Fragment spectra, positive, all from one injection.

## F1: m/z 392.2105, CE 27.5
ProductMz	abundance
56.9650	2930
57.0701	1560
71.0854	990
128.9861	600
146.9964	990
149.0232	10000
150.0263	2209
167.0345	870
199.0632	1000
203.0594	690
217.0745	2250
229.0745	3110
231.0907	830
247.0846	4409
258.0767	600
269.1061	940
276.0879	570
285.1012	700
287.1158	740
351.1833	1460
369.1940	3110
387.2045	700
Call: Probably not a sample metabolite as such: calcium adduct ion, CaC17H37N2O3Cl+.

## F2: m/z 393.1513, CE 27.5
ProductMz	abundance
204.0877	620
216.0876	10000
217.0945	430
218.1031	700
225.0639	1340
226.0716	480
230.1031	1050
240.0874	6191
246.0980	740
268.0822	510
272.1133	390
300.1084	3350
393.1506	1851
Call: Tentatively COC(=O)NC(C(=O)OC)C(O)Cc1c(C)nc2n(C)c3nc[nH]c3c(=O)n12 (C16H20N6O6, [M+H]+). Likely class: Carboxylic acids and derivatives.
Ranked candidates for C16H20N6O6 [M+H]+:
COC(=O)NC(C(=O)OC)C(O)Cc1c(C)nc2n(C)c3nc[nH]c3c(=O)n12 0.65
COC(=O)NC(CC(O)c1c(C)nc2n(C)c3nc[nH]c3c(=O)n12)C(=O)OC (in silico) 0.03
not listed 0.32
Peaks:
204.0877: C9H10N5O+ (C7H11NO5 lost)
216.0876: C10H10N5O+ (C6H11NO5 lost)
218.1031: C10H12N5O+ (C6H9NO5 lost)
225.0639: C11H7N5O+•
230.1031: C11H12N5O+ (C5H9NO5 lost)
240.0874: C12H10N5O+ (C4H11NO5 lost)
246.0980: C11H12N5O2+ (C5H9NO4 lost)
300.1084: C14H14N5O3+ (C2H7NO3 lost)
393.1506: C16H21N6O6+ precursor

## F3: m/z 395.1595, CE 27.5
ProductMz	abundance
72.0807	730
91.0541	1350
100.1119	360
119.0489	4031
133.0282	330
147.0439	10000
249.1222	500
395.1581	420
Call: Ion C22H23N2O5+, likely [M+H]+ of C22H22N2O5; structure open.
Peaks:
72.0807: C4H10N+
91.0541: C7H7+
119.0489: C8H7O+
147.0439: C9H7O2+
249.1222: C13H17N2O3+ (C9H6O2 lost)
395.1581: C22H23N2O5+ precursor

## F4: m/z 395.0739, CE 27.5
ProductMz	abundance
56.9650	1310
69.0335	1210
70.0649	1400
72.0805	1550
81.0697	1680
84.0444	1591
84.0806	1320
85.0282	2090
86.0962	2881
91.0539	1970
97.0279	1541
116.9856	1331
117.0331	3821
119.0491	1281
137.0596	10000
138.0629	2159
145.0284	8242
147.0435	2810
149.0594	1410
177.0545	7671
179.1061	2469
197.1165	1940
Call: Fragments with one fitting formula: 137.0596 C8H9O2+, 97.0279 C5H5O2+, 91.0539 C7H7+, 86.0962 C5H12N+, 85.0282 C4H5O2+, 84.0806 C5H10N+, 84.0444 C4H6NO+, 81.0697 C6H9+, 72.0805 C4H10N+, 70.0649 C4H8N+, 69.0335 C4H5O+. No formula scored well. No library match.

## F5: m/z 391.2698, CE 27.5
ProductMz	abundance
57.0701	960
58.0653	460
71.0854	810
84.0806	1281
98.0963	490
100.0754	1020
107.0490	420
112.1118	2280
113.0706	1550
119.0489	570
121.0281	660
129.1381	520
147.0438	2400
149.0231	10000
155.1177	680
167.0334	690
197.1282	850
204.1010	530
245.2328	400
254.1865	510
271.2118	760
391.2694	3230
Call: Ion formula probably C21H35N4O3+.
Peaks:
57.0701: C4H9+
58.0653: C3H8N+
71.0854: C5H11+
84.0806: C5H10N+
98.0963: C6H12N+
100.0754: C5H10NO+
107.0490: C7H7O+
112.1118: C7H14N+
113.0706: C5H9N2O+
119.0489: C8H7O+
121.0281: C7H5O2+
129.1381: C7H17N2+
147.0438: C9H7O2+
149.0231: C8H5O3+
155.1177: C8H15N2O+
197.1282: C10H17N2O2+ (C11H18N2O lost)
204.1010: C12H14NO2+ (C9H21N3O lost)
245.2328: C12H29N4O+ (C9H6O2 lost)
254.1865: C13H24N3O2+ (C8H11NO lost)
271.2118: C13H27N4O2+ (C8H8O lost)
391.2694: C21H35N4O3+ precursor

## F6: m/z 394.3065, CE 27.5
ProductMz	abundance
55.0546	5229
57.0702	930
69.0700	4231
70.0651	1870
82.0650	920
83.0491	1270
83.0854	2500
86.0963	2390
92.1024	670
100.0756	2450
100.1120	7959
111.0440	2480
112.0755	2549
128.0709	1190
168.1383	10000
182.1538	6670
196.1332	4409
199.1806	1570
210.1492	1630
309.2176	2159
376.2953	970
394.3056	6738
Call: Ion C22H40N3O3+, likely [M+H]+ of C22H39N3O3; structure open.
Peaks:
55.0546: C4H7+
57.0702: C4H9+
69.0700: C5H9+
70.0651: C4H8N+
82.0650: C5H8N+
83.0491: C5H7O+
83.0854: C6H11+
86.0963: C5H12N+
100.0756: C5H10NO+
100.1120: C6H14N+
111.0440: C6H7O2+
112.0755: C6H10NO+
128.0709: C6H10NO2+
168.1383: C10H18NO+
182.1538: C11H20NO+
196.1332: C11H18NO2+ (C11H22N2O lost)
199.1806: C11H23N2O+ (C11H17NO2 lost)
210.1492: C12H20NO2+ (C10H20N2O lost)
309.2176: C17H29N2O3+ (C5H11N lost)
376.2953: C22H38N3O2+ (H2O lost)
394.3056: C22H40N3O3+ precursor

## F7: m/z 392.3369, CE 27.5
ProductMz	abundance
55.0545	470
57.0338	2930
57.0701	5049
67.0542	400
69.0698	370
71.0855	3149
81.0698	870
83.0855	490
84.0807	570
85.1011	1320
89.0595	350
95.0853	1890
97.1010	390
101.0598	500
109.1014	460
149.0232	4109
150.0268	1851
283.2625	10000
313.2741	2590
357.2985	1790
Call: Precursor loses H2O + NH3 to 357.2985. Fragments with one fitting formula: 95.0853 C7H11+, 85.1011 C6H13+, 84.0807 C5H10N+, 81.0698 C6H9+, 71.0855 C5H11+, 57.0701 C4H9+, 57.0338 C3H5O+. No formula scored well. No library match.

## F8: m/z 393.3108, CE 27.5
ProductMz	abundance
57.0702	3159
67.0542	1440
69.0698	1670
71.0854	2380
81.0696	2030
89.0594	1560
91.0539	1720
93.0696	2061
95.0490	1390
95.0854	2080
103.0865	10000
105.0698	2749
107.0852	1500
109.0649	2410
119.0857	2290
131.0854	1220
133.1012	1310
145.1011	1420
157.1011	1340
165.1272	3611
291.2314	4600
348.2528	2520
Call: Precursor loses C2H7N to 348.2528. Formula candidates: C23H41N2O3+ (score 0.87, explains 100%). Top candidate: [M+H]+ of C23H40N2O3. If C23H41N2O3+: fragment formulas: 348.2528 C21H34NO3+, 291.2314 C19H31O2+, 165.1272 C11H17O+, 157.1011 C12H13+, 145.1011 C11H13+, 133.1012 C10H13+, 131.0854 C10H11+, 119.0857 C9H11+, 109.0649 C7H9O+, 107.0852 C8H11+, 105.0698 C8H9+, 103.0865 C4H11N2O+, 95.0854 C7H11+, 95.0490 C6H7O+, 93.0696 C7H9+, 91.0539 C7H7+, 81.0696 C6H9+, 71.0854 C5H11+, 69.0698 C5H9+, 67.0542 C5H7+, 57.0702 C4H9+. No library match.

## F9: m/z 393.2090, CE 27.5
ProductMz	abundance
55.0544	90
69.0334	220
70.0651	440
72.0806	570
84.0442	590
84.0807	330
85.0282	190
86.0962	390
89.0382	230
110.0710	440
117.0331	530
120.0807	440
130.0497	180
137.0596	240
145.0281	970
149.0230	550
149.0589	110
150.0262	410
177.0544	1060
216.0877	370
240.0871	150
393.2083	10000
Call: Fragments with one fitting formula: 137.0596 C8H9O2+, 130.0497 C5H8NO3+, 120.0807 C8H10N+, 110.0710 C5H8N3+, 89.0382 C7H5+, 86.0962 C5H12N+, 85.0282 C4H5O2+, 84.0807 C5H10N+, 84.0442 C4H6NO+, 72.0806 C4H10N+, 70.0651 C4H8N+, 69.0334 C4H5O+, 55.0544 C4H7+. No formula scored well. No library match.

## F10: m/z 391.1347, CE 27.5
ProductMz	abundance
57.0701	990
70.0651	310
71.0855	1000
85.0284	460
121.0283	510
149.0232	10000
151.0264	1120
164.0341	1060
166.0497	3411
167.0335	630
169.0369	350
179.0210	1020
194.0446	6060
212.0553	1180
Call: [M+NH4]+ of C15H19NO10; a weak lead is DIMBOA + O-Hex, COc1ccc2c(c1)OC(OC1OC(CO)C(O)C(O)C1O)C(=O)N2O or something close to it.
Ranked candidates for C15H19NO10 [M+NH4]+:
DIMBOA + O-Hex, COc1ccc2c(c1)OC(OC1OC(CO)C(O)C(O)C1O)C(=O)N2O 0.70
COc1ccc2c(c1)OC(O)C(=O)N2OC1OC(CO)C(O)C(O)C1O 0.05
COc1ccc2c(c1)ON(O)C(=O)C2OC1OC(CO)C(O)C(O)C1O 0.04
not listed 0.21
Peaks:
57.0701: C4H9+
71.0855: C5H11+
85.0284: C4H5O2+
121.0283: C7H5O2+
149.0232: C8H5O3+
164.0341: C8H6NO3+
166.0497: C8H8NO3+
167.0335: C8H7O4+
179.0210: C8H5NO4+•
194.0446: C9H8NO4+ (C6H15NO6 lost)
212.0553: C9H10NO5+ (C6H13NO5 lost)

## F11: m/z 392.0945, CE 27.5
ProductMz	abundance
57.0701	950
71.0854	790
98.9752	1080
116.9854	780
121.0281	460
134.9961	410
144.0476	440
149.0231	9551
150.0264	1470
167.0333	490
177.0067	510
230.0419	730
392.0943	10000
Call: Fragments with one fitting formula: 71.0854 C5H11+, 57.0701 C4H9+. No formula scored well. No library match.

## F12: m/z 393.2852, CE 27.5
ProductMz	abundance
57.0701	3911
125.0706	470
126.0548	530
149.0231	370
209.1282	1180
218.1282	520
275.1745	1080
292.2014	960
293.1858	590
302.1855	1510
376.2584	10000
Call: Tentatively CC(C)(C)C(=O)Nc1cc(NC(=O)C(C)(C)C)cc(NC(=O)C(C)(C)C)c1 (C21H33N3O3, [M+NH4]+). Likely class: Benzene and substituted derivatives.
Ranked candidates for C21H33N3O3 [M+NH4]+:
CC(C)(C)C(=O)Nc1cc(NC(=O)C(C)(C)C)cc(NC(=O)C(C)(C)C)c1 0.58
not listed 0.42
Peaks:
57.0701: C4H9+
125.0706: C6H9N2O+
126.0548: C6H8NO2+
209.1282: C11H17N2O2+ (C10H20N2O lost)
218.1282: C12H16N3O+ (C9H21NO2 lost)
275.1745: C16H23N2O2+ (C5H14N2O lost)
292.2014: C16H26N3O2+ (C5H11NO lost)
293.1858: C16H25N2O3+ (C5H12N2 lost)
376.2584: C21H34N3O3+ (NH3 lost)

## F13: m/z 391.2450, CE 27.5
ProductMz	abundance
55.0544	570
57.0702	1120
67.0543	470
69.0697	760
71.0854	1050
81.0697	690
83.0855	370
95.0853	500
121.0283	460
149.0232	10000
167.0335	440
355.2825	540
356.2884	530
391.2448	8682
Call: Ion formula probably C21H36NaO5+. This spectrum alone may not be enough to confirm it.
Peaks:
55.0544: C4H7+
57.0702: C4H9+
67.0543: C5H7+
69.0697: C5H9+
71.0854: C5H11+
81.0697: C6H9+
95.0853: C7H11+
121.0283: C7H5O2+
149.0232: C8H5O3+
167.0335: C8H7O4+
391.2448: C21H36NaO5+ precursor

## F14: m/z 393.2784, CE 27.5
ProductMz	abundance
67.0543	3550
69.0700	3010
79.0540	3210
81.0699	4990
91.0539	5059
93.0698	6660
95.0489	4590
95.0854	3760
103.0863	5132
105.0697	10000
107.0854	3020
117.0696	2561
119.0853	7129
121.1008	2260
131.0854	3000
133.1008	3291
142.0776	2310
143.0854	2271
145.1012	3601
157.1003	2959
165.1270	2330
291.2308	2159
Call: Ion C27H37O2+, likely [M+H]+ of C27H36O2; structure open. Likely class: Prenol lipids.
Ranked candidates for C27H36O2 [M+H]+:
3-hydroxy-10'-apo-alpha-carotenal, CC(C=CC=O)=CC=CC=C(C)C=CC=C(C)C=CC1C(C)=CC(O)CC1(C)C 0.37
not listed 0.63
Peaks:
67.0543: C5H7+
69.0700: C5H9+
79.0540: C6H7+
81.0699: C6H9+
91.0539: C7H7+
93.0698: C7H9+
95.0489: C6H7O+
95.0854: C7H11+
105.0697: C8H9+
107.0854: C8H11+
117.0696: C9H9+
119.0853: C9H11+
121.1008: C9H13+
131.0854: C10H11+
133.1008: C10H13+
142.0776: C11H10+•
143.0854: C11H11+
145.1012: C11H13+
157.1003: C12H13+
165.1270: C11H17O+
291.2308: C19H31O2+ (C8H6 lost)

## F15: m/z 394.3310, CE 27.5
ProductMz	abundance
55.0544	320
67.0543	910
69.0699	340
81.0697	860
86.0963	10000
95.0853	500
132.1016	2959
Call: A weak lead: FA 18:2 amide of leucine, C24H43NO3, [M+H]+.
Peaks:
67.0543: C5H7+
81.0697: C6H9+
86.0963: C5H12N+
95.0853: C7H11+
132.1016: C6H14NO2+

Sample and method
Source given for the study: Zea mays
Mass spectrometer: Q Exactive
Data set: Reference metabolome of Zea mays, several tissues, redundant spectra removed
